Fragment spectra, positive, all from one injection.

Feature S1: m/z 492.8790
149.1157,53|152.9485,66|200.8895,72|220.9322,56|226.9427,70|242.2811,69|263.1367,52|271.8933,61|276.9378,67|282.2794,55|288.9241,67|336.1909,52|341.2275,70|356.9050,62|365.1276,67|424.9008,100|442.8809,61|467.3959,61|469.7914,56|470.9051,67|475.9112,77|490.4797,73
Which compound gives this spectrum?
Likely inorganic or metal-containing ion. tR 10.0 min.

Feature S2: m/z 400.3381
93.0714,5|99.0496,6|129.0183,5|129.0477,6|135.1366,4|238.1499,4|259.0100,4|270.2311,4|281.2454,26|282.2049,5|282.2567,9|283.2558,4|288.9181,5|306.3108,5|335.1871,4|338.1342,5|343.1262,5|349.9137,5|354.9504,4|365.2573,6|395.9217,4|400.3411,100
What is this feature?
Ion formula probably C23H46NO4+. This scan alone may not settle the call. tR 6.0 min.

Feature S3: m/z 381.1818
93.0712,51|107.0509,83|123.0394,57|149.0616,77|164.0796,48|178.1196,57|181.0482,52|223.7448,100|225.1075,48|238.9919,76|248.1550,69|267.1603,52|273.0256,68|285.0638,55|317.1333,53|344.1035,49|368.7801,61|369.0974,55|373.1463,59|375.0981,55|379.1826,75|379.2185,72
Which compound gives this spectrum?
Ion formula probably C22H25N2O4+. Some main peaks are unassigned, so the spectrum may be mixed. tR 3.5 min.

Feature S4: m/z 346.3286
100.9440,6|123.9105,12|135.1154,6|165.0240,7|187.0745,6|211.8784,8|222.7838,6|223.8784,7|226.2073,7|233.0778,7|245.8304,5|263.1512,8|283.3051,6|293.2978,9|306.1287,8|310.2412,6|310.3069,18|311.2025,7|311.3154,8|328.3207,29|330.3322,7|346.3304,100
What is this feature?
Neutral losses: 2 H2O to 310.3069. Ion formula probably C20H44NO3+. Another ion of the same compound would help confirm this. tR 6.1 min.

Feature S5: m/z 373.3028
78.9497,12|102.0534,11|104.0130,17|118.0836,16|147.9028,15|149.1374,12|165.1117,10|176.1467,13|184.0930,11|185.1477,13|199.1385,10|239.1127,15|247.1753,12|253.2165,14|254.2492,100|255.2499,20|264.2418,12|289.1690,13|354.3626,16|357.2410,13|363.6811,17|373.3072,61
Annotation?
Ion formula probably C20H41N2O4+. The call may need more than this one scan. tR 5.5 min.

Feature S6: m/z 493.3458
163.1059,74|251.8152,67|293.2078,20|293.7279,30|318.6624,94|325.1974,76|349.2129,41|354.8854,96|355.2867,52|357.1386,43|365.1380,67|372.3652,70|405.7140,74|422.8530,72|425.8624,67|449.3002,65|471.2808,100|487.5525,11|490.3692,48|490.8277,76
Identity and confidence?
Ion formula probably C27H50NaO6+. Another ion of the same compound would help confirm this. Some main peaks are unassigned, so the spectrum may be mixed. tR 9.4 min.

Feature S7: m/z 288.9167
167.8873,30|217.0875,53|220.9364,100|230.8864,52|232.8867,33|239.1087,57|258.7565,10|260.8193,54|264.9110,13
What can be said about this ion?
Likely inorganic or metal-containing ion. tR 10.2 min.

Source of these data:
Species: Homo sapiens
Acquired on: maXis
Run details: method: electrospray ionization (positive), C18 reverse phase, maXis Impact; material: skin swab; extract: ethanol-water (1:1); clinical group: healthy
Study: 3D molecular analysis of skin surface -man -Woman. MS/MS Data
